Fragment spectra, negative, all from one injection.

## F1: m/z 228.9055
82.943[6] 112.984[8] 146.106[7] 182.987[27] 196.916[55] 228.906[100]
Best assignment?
Likely inorganic or metal-containing ion. Estimated probability 0.80. The spectrum may be mixed. tR 23.6 min. Energy setting: 21.5.

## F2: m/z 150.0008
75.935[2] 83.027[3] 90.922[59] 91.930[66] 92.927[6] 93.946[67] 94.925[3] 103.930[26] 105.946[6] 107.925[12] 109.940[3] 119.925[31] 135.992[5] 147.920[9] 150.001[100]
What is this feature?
Likely inorganic or metal-containing ion. Estimated probability 0.80. The spectrum may be mixed. tR 23.6 min. Energy setting: 21.5.

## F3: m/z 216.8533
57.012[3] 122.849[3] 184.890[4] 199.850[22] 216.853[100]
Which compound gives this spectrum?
Likely inorganic or metal-containing ion. Estimated probability 0.65. tR 23.6 min. Energy setting: 21.5.

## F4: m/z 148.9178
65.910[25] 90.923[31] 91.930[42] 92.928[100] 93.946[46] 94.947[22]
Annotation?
Likely inorganic or metal-containing ion. Estimated probability 0.80. tR 23.6 min. Energy setting: 21.5.

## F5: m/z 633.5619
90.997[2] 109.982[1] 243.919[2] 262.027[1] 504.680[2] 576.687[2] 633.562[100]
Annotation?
Likely inorganic or metal-containing ion. Estimated probability 0.65. tR 23.6 min. Energy setting: 21.5.

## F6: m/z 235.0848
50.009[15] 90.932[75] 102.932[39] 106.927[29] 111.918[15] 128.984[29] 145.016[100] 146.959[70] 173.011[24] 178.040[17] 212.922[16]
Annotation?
Likely inorganic or metal-containing ion. A better scan would help confirm this. Estimated probability 0.78. tR 23.6 min. Energy setting: 21.5.

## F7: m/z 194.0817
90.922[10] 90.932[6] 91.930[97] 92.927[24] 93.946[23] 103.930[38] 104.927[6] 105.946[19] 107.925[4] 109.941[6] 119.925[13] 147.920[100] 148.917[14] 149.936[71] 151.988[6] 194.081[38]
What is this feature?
Likely inorganic or metal-containing ion. Estimated probability 0.80. The spectrum may be mixed. tR 23.6 min. Energy setting: 21.5.

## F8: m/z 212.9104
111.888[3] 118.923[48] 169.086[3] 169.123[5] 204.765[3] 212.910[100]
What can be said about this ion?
Likely inorganic or metal-containing ion. A better scan would help confirm this. Estimated probability 0.78. tR 23.6 min. Energy setting: 21.5.

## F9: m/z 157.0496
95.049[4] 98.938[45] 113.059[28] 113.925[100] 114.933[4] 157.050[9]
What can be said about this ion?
Likely inorganic or metal-containing ion. Estimated probability 0.80. The spectrum may be mixed. tR 23.7 min. Energy setting: 21.5.

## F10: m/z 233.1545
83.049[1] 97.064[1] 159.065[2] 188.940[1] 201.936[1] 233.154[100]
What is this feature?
Likely inorganic or metal-containing ion. A better scan would help confirm this. Estimated probability 0.78. tR 23.7 min. Energy setting: 21.5.

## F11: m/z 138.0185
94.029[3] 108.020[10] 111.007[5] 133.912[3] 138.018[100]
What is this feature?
Likely inorganic or metal-containing ion. A better scan would help confirm this. Estimated probability 0.78. tR 23.7 min. Energy setting: 21.5.

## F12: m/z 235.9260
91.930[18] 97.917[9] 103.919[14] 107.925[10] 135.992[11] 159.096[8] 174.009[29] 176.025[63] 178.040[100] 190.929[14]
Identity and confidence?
Likely inorganic or metal-containing ion. A better scan would help confirm this. Estimated probability 0.78. The spectrum may be mixed. tR 23.7 min. Energy setting: 21.5.

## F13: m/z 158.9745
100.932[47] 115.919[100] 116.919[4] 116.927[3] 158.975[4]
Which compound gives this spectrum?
Likely inorganic or metal-containing ion. Estimated probability 0.80. tR 23.7 min. Energy setting: 21.5.

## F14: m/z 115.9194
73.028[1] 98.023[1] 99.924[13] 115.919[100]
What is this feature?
Likely inorganic or metal-containing ion. Estimated probability 0.80. tR 23.7 min. Energy setting: 21.5.

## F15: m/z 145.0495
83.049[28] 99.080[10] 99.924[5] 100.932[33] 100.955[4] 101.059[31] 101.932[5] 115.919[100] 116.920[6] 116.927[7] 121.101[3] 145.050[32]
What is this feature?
Likely inorganic or metal-containing ion. A better scan would help confirm this. Estimated probability 0.78. The spectrum may be mixed. tR 23.7 min. Energy setting: 21.5.

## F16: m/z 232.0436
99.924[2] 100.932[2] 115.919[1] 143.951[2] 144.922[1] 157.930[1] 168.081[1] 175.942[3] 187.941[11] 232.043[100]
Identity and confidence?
Likely inorganic or metal-containing ion. Estimated probability 0.80. tR 23.7 min. Energy setting: 21.5.

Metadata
Organism or sample type: Solanum lycopersicum
Mass spectrometer: Thermo Q Exactive Plus Orbitrap
Extract: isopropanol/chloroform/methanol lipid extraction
Method: C30 reversed phase, negative mode
Strain: Moneymaker
Material: roots
Treatment: control (no waterlogging)
Title: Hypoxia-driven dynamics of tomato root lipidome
